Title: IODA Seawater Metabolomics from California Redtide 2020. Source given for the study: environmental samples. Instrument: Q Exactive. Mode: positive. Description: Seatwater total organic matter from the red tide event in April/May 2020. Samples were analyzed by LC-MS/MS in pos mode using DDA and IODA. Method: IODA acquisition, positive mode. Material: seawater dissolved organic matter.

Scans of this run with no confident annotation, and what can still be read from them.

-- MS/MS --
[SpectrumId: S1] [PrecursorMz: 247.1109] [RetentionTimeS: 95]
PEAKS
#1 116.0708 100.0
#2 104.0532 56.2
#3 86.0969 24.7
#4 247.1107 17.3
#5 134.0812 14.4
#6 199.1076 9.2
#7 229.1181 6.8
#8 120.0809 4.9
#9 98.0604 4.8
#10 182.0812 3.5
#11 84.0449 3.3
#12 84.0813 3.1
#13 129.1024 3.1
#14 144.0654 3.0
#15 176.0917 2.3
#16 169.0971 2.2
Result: Likely Methionylproline, CSCCC(N)C(=O)N1CCCC1C(=O)O or a close isomer (C10H18N2O3S, [M+H]+). Likely class: Carboxylic acids and derivatives. (p = 0.76).
Chance of each structure for C10H18N2O3S [M+H]+: Methionylproline, CSCCC(N)C(=O)N1CCCC1C(=O)O 76% | none of these 24%
Peak assignments: m/z 86.0969 C5H12N+ loss of C5H7NO3S | m/z 98.0604 C5H8NO+ loss of C5H11NO2S | m/z 104.0532 C4H10NS+ loss of C6H9NO3 | m/z 116.0708 C5H10NO2+ loss of C5H9NOS | m/z 120.0809 C8H10N+ loss of C2H9NO3S | m/z 134.0812 C5H12NO3+ loss of C5H7NS | m/z 199.1076 C9H15N2O3+ loss of CH4S | m/z 247.1107 C10H19N2O3S+ (precursor)

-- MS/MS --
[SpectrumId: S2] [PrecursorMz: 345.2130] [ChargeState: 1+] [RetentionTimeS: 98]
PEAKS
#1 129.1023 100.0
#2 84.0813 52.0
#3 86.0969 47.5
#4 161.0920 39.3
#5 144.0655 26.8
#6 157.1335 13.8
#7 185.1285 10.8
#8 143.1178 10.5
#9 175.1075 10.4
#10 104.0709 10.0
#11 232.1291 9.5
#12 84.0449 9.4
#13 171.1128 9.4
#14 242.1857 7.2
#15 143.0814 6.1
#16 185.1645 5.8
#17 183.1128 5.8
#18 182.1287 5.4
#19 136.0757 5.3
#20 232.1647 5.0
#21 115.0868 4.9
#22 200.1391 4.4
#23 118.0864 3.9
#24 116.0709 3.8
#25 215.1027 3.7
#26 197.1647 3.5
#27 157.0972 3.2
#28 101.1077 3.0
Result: Ion C15H29N4O5+, likely [M+H]+ of C15H28N4O5; structure open. (p = 0.86).
Peak assignments: m/z 84.0449 C4H6NO+ | m/z 84.0813 C5H10N+ | m/z 86.0969 C5H12N+ | m/z 104.0709 C4H10NO2+ | m/z 115.0868 C5H11N2O+ | m/z 129.1023 C6H13N2O+ | m/z 136.0757 C8H10NO+ | m/z 143.0814 C6H11N2O2+ | m/z 143.1178 C7H15N2O+ | m/z 144.0655 C6H10NO3+ | m/z 157.1335 C8H17N2O+ loss of C7H12N2O4 | m/z 161.0920 C6H13N2O3+ loss of C9H16N2O2 | m/z 171.1128 C8H15N2O2+ loss of C7H14N2O3 | m/z 175.1075 C7H15N2O3+ loss of C8H14N2O2 | m/z 182.1287 C9H16N3O+ loss of C6H13NO4 | m/z 183.1128 C9H15N2O2+ loss of C6H14N2O3 | m/z 185.1285 C9H17N2O2+ loss of C6H12N2O3 | m/z 185.1645 C10H21N2O+ loss of C5H8N2O4 | m/z 200.1391 C9H18N3O2+ loss of C6H11NO3 | m/z 232.1291 C9H18N3O4+ loss of C6H11NO | m/z 242.1857 C12H24N3O2+ loss of C3H5NO3

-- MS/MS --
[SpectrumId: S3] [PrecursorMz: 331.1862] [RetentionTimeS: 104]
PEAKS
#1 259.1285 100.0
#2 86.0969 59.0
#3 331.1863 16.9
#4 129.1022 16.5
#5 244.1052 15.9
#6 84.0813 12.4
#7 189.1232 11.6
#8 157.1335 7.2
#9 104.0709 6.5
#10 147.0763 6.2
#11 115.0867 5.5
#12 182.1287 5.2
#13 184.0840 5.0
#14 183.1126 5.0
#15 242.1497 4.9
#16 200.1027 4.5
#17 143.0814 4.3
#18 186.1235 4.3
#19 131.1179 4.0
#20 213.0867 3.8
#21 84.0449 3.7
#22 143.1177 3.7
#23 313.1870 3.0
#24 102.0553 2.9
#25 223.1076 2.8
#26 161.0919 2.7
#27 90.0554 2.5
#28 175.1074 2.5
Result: Formula candidates: C15H27N2O6+ (86% of fragment height). The first would be C15H26N2O6 as [M+H]+. Under C15H27N2O6+: assigned ions: 259.1285 C11H19N2O5+, 189.1232 C8H17N2O3+, 183.1126 C9H15N2O2+, 157.1335 C8H17N2O+, 147.0763 C5H11N2O3+, 143.0814 C6H11N2O2+, 129.1022 C6H13N2O+, 115.0867 C5H11N2O+, 104.0709 C4H10NO2+, 86.0969 C5H12N+, 84.0813 C5H10N+.

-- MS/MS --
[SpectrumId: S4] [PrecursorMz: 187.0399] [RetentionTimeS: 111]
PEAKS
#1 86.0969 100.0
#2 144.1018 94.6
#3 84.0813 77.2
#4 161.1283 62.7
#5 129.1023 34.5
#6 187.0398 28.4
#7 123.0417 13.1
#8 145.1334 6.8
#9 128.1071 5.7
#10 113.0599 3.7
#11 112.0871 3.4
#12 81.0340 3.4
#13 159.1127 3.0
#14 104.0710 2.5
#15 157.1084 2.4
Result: No confident match or formula.

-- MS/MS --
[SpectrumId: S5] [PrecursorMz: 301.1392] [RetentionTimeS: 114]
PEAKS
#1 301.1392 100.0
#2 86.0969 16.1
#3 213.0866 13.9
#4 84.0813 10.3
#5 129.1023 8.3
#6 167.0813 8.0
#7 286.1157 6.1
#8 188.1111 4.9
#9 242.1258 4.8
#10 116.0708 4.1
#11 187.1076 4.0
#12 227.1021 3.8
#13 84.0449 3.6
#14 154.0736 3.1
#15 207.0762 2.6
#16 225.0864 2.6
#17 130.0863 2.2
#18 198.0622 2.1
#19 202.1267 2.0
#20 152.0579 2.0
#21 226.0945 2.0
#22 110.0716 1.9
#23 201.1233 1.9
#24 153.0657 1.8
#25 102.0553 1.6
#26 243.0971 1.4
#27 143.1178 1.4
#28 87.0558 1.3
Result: Ion formula probably C13H21N2O6+. (p = 0.61).
Peak assignments: m/z 84.0449 C4H6NO+ | m/z 84.0813 C5H10N+ | m/z 86.0969 C5H12N+ | m/z 87.0558 C3H7N2O+ | m/z 102.0553 C4H8NO2+ loss of C9H13NO4 | m/z 116.0708 C5H10NO2+ loss of C8H11NO4 | m/z 129.1023 C6H13N2O+ loss of C7H8O5 | m/z 130.0863 C6H12NO2+ loss of C7H9NO4 | m/z 143.1178 C7H15N2O+ loss of C6H6O5 | m/z 152.0579 C7H8N2O2+• | m/z 153.0657 C7H9N2O2+ loss of C6H12O4 | m/z 154.0736 C7H10N2O2+• | m/z 167.0813 C8H11N2O2+ loss of C5H10O4 | m/z 187.1076 C8H15N2O3+ loss of C5H6O3 | m/z 201.1233 C9H17N2O3+ loss of C4H4O3 | m/z 207.0762 C10H11N2O3+ loss of C3H10O3 | m/z 213.0866 C9H13N2O4+ loss of C4H8O2 | m/z 225.0864 C10H13N2O4+ loss of C3H8O2 | m/z 226.0945 C10H14N2O4+• | m/z 227.1021 C10H15N2O4+ loss of C3H6O2 | m/z 242.1258 C11H18N2O4+• | m/z 243.0971 C10H15N2O5+ loss of C3H6O | m/z 286.1157 C12H18N2O6+• | m/z 301.1392 C13H21N2O6+ (precursor)

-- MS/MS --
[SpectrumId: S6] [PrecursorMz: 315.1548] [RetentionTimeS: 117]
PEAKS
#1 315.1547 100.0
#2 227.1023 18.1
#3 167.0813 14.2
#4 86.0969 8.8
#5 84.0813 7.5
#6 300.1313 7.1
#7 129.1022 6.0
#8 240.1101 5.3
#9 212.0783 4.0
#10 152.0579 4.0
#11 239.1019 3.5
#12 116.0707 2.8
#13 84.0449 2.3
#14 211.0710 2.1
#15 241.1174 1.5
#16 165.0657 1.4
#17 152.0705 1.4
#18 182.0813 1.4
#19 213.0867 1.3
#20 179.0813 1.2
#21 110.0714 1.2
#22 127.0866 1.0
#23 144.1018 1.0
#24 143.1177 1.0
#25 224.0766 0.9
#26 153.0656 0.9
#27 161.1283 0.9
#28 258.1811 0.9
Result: Ion formula probably C14H23N2O6+. (p = 0.58).
Peak assignments: m/z 84.0449 C4H6NO+ | m/z 84.0813 C5H10N+ | m/z 86.0969 C5H12N+ | m/z 116.0707 C5H10NO2+ loss of C9H13NO4 | m/z 127.0866 C6H11N2O+ loss of C8H12O5 | m/z 129.1022 C6H13N2O+ loss of C8H10O5 | m/z 143.1177 C7H15N2O+ loss of C7H8O5 | m/z 144.1018 C7H14NO2+ loss of C7H9NO4 | m/z 152.0579 C7H8N2O2+• | m/z 152.0705 C8H10NO2+ loss of C6H13NO4 | m/z 153.0656 C7H9N2O2+ loss of C7H14O4 | m/z 161.1283 C7H17N2O2+ loss of C7H6O4 | m/z 165.0657 C8H9N2O2+ loss of C6H14O4 | m/z 167.0813 C8H11N2O2+ loss of C6H12O4 | m/z 179.0813 C9H11N2O2+ loss of C5H12O4 | m/z 182.0813 C9H12NO3+ loss of C5H11NO3 | m/z 211.0710 C9H11N2O4+ loss of C5H12O2 | m/z 213.0867 C9H13N2O4+ loss of C5H10O2 | m/z 227.1023 C10H15N2O4+ loss of C4H8O2 | m/z 239.1019 C11H15N2O4+ loss of C3H8O2 | m/z 240.1101 C11H16N2O4+• | m/z 300.1313 C13H20N2O6+• | m/z 315.1547 C14H23N2O6+ (precursor)

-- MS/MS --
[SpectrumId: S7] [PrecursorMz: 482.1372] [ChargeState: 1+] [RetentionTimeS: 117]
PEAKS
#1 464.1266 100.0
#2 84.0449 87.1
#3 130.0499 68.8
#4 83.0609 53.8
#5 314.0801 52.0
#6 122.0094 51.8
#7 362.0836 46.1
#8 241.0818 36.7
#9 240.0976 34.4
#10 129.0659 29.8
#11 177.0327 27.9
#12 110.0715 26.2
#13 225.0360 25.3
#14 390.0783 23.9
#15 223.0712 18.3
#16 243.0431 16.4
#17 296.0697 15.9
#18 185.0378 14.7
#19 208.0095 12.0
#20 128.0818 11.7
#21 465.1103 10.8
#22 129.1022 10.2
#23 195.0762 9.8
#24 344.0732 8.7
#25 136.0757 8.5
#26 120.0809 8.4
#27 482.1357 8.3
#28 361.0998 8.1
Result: Ion C16H28N5O8S2+, likely [M+H]+ of C16H27N5O8S2; structure open. Likely class: Polypeptides. (p = 0.83).
Peak assignments: m/z 83.0609 C4H7N2+ | m/z 84.0449 C4H6NO+ | m/z 110.0715 C5H8N3+ | m/z 120.0809 C8H10N+ | m/z 128.0818 C5H10N3O+ | m/z 129.0659 C5H9N2O2+ | m/z 129.1022 C6H13N2O+ | m/z 130.0499 C5H8NO3+ | m/z 136.0757 C8H10NO+ | m/z 195.0762 C9H11N2O3+ | m/z 223.0712 C10H11N2O4+ | m/z 240.0976 C10H14N3O4+ | m/z 241.0818 C10H13N2O5+ | m/z 243.0431 C9H11N2O4S+ | m/z 296.0697 C12H14N3O4S+ loss of C4H14N2O4S | m/z 314.0801 C12H16N3O5S+ loss of C4H12N2O3S | m/z 344.0732 C13H18N3O4S2+ loss of C3H10N2O4 | m/z 362.0836 C13H20N3O5S2+ loss of C3H8N2O3 | m/z 390.0783 C14H20N3O6S2+ loss of C2H8N2O2 | m/z 464.1266 C16H26N5O7S2+ loss of H2O | m/z 465.1103 C16H25N4O8S2+ loss of NH3 | m/z 482.1357 C16H28N5O8S2+ (precursor)

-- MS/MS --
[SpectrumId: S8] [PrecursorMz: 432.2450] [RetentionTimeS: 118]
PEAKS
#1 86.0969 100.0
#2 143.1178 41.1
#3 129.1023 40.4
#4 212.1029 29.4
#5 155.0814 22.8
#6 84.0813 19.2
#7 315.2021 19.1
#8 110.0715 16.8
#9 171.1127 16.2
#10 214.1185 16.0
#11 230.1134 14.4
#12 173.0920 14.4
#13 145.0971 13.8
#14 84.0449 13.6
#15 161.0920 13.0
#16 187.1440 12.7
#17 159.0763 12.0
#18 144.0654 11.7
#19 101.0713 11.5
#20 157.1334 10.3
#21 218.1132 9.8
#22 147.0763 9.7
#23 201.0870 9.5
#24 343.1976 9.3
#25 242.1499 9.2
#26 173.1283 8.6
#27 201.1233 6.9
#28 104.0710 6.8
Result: Ion formula probably C18H34N5O7+. (p = 0.68).
Peak assignments: m/z 84.0449 C4H6NO+ | m/z 84.0813 C5H10N+ | m/z 86.0969 C5H12N+ | m/z 101.0713 C4H9N2O+ | m/z 104.0710 C4H10NO2+ | m/z 110.0715 C5H8N3+ | m/z 129.1023 C6H13N2O+ | m/z 143.1178 C7H15N2O+ | m/z 144.0654 C6H10NO3+ | m/z 145.0971 C6H13N2O2+ | m/z 147.0763 C5H11N2O3+ | m/z 155.0814 C7H11N2O2+ | m/z 157.1334 C8H17N2O+ | m/z 159.0763 C6H11N2O3+ | m/z 161.0920 C6H13N2O3+ | m/z 171.1127 C8H15N2O2+ | m/z 173.0920 C7H13N2O3+ | m/z 173.1283 C8H17N2O2+ | m/z 187.1440 C9H19N2O2+ | m/z 201.0870 C8H13N2O4+ | m/z 201.1233 C9H17N2O3+ | m/z 212.1029 C9H14N3O3+ | m/z 214.1185 C9H16N3O3+ | m/z 218.1132 C8H16N3O4+ | m/z 230.1134 C9H16N3O4+ | m/z 242.1499 C11H20N3O3+ loss of C7H14N2O4 | m/z 315.2021 C14H27N4O4+ loss of C4H7NO3 | m/z 343.1976 C15H27N4O5+ loss of C3H7NO2
